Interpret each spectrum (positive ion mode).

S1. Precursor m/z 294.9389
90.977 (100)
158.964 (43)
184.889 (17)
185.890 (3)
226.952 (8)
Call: Likely inorganic or metal-containing ion. RT 7.0 min.

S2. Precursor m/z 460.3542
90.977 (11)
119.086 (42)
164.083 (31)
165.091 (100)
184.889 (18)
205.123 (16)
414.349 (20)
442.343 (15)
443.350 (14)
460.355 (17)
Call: Mass differences fit H2O to 442.343, CH2O2 to 414.349. Small ions: 165.091 C10H13O2+, 119.086 C9H11+. Ranked ion formulas (unconfirmed): C25H51NO4P+ (59% of fragment height); C27H46N3O3+ (73% of fragment height). If right, neutral C25H50NO4P, [M+H]+. RT 7.1 min.

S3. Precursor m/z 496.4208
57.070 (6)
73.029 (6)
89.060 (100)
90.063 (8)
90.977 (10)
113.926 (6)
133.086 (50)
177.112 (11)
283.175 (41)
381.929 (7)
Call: Likely formula C26H54O7 ([M+NH4]+, ion C26H58NO7+). RT 7.0 min.
Ranked candidates for C26H54O7 [M+NH4]+: 3,6,9,12,15,18-Hexaoxadotriacontan-1-ol, CCCCCCCCCCCCCCOCCOCCOCCOCCOCCOCCO: 30% | CCCCCCCCCCCCC(C)OCCOCCOCCOCCOCCOCCO (in silico): 7% | not listed: 63%
Peaks: m/z 57.070 C4H9+ | m/z 73.029 C3H5O2+ | m/z 283.175 C12H27O7+

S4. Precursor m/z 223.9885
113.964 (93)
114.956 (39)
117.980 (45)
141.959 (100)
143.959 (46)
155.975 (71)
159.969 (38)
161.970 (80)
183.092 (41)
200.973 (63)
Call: Likely inorganic or metal-containing ion. RT 7.0 min.

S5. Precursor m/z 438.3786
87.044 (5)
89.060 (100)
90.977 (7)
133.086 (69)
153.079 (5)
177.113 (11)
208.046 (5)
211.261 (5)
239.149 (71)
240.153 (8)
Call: Likely formula C23H48O6 ([M+NH4]+, ion C23H52NO6+). Class: Organooxygen compounds. RT 7.0 min.
Ranked candidates for C23H48O6 [M+NH4]+: 2-[2-[2-[2-(2-tridecoxyethoxy)ethoxy]ethoxy]ethoxy]ethanol, CCCCCCCCCCCCCOCCOCCOCCOCCOCCO: 13% | CCCCCCCCCCCC(C)OCCOCCOCCOCCOCCO (in silico): 8% | CCCCCCCC(CCCCC)OCCOCCOCCOCCOCCO: 3% | not listed: 76%
Peaks: m/z 87.044 C4H7O2+ | m/z 239.149 C10H23O6+

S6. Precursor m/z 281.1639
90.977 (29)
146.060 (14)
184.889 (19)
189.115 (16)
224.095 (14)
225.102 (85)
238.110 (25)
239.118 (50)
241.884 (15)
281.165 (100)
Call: Likely metal adduct ion. RT 7.1 min.

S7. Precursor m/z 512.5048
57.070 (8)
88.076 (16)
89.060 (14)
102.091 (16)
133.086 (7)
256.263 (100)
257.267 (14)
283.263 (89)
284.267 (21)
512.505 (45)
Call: Ion formula C32H66NO3+; adduct and structure open. This scan alone may not settle the call. RT 7.0 min.
Peaks: m/z 57.070 C4H9+ | m/z 88.076 C4H10NO+ | m/z 102.091 C5H12NO+ | m/z 256.263 C16H34NO+ | m/z 283.263 C18H35O2+ | m/z 512.505 C32H66NO3+ (precursor)

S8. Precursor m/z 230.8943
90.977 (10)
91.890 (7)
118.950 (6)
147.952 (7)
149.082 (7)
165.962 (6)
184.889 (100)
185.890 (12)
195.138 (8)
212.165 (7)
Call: Likely inorganic or metal-containing ion. RT 7.0 min.

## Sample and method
Source: Homo sapiens
MS platform: Q Exactive
Study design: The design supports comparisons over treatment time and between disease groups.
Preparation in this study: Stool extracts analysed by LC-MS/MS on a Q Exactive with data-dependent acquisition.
This injection: material: feces; time: week 2; clinical group: Crohn's disease
Dataset: Untargeted Metabolomics Samples UCSD
